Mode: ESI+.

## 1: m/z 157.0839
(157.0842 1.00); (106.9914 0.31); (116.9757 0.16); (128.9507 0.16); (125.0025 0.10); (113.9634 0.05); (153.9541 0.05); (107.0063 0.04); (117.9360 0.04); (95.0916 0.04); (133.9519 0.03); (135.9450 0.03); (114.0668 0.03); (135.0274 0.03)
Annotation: Tentative composition C6H14NaO3+. The call may need more than this one scan. RT = 24 s

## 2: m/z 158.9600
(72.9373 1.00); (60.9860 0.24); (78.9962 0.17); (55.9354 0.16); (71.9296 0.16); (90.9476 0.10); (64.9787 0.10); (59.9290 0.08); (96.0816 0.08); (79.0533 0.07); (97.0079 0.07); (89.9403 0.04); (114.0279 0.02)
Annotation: Likely inorganic or metal-containing ion. Estimated probability 0.65. RT = 31 s

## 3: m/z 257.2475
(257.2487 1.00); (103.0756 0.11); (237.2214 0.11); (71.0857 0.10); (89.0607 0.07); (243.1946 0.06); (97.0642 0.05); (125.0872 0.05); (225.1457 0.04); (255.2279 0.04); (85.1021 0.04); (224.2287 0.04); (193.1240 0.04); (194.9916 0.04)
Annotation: Tentative composition C16H33O2+. RT = 35 s

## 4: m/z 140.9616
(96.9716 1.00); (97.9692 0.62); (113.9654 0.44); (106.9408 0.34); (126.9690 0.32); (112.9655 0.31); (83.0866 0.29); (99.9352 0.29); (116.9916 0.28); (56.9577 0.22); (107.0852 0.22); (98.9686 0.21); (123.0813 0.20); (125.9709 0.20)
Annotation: Likely inorganic or metal-containing ion. Estimated probability 0.65. RT = 41 s

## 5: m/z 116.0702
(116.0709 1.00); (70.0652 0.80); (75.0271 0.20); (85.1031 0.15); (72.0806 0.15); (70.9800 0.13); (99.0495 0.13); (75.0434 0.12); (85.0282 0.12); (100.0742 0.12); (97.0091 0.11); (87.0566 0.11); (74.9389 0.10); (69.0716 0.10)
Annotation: Ion C5H10NO2+, likely [M+H]+ of C5H9NO2; structure open. RT = 45 s

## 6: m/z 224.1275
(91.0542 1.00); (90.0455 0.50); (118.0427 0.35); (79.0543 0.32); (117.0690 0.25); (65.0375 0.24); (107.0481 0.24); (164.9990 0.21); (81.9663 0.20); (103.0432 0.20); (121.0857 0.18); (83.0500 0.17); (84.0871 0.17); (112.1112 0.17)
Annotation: Tentative composition C12H18NO3+. RT = 46 s

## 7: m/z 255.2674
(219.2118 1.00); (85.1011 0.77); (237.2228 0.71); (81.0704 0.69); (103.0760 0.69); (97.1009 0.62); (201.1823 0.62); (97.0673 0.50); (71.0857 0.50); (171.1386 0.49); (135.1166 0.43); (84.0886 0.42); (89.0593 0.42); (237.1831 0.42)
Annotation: Tentative composition C17H35O+. Much of the strong signal is not assigned to this ion. RT = 56 s

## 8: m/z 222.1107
(107.0495 1.00) (C7H7O+); (90.0463 0.76) (C7H6+•); (118.0411 0.66) (C8H6O+•); (91.0531 0.38); (77.0385 0.32) (C6H5+); (89.0383 0.30) (C7H5+); (95.0493 0.24) (C6H7O+); (122.0357 0.21) (C7H6O2+•); (84.9580 0.20); (65.0382 0.19) (C5H5+); (94.0399 0.15); (135.0452 0.13) (C8H7O2+ (loss of C4H9NO)); (178.0773 0.13); (122.1127 0.12)
Annotation: Tentative composition C12H16NO3+. Estimated probability 0.81. RT = 57 s.
Possible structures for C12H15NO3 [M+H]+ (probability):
2-(4-hydroxyphenyl)-1-morpholin-4-ylethanone, O=C(Cc1ccc(O)cc1)N1CCOCC1, p=0.13
other, p=0.87

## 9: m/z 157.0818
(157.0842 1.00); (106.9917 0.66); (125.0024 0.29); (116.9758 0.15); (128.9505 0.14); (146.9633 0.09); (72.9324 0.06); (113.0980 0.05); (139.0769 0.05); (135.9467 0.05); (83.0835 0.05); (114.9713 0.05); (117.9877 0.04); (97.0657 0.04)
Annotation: Tentative composition C6H14NaO3+. The call may need more than this one scan. Much of the strong signal is not assigned to this ion. RT = 59 s

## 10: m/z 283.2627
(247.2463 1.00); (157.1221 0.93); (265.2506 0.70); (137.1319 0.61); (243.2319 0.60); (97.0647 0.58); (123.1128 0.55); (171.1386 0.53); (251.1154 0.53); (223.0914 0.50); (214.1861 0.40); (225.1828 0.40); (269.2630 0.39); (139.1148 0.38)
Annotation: Tentative composition C18H35O2+. RT = 62 s

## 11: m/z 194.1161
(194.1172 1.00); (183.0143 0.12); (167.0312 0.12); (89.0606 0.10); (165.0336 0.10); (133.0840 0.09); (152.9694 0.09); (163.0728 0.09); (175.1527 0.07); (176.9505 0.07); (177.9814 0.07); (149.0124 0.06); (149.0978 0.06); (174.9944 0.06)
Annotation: Tentative composition C11H16NO2+. This scan alone may not settle the call. RT = 65 s

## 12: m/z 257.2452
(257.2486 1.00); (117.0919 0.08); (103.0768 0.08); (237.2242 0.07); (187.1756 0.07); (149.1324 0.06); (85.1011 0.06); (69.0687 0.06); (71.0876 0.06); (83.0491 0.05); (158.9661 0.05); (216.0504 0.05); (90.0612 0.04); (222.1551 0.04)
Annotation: Tentative composition C16H33O2+. This scan alone may not settle the call. RT = 69 s

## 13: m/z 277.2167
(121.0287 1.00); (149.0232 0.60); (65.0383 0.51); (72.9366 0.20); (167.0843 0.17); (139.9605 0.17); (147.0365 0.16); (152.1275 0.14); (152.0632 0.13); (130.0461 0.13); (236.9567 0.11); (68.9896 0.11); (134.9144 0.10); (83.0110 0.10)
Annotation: Tentative composition C18H29O2+. Much of the strong signal is not assigned to this ion. RT = 78 s

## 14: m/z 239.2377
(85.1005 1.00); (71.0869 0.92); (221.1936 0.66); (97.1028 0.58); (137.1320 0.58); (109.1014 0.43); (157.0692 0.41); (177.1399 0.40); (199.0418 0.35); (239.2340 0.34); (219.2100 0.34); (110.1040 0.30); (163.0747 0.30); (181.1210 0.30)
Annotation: Tentative composition C16H31O+. RT = 80 s

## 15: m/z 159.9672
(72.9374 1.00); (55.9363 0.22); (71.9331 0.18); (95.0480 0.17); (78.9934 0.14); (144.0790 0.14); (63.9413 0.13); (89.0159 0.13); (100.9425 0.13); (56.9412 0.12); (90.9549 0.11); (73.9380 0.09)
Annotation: Likely inorganic or metal-containing ion. Estimated probability 0.65. RT = 92 s

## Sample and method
Instrument: impact
Method: RP UPLC C18, Bruker impact II qTOF
Run type: blank
Project: qTOF data for P. camemberti grown with E. coli or P. psychrophila
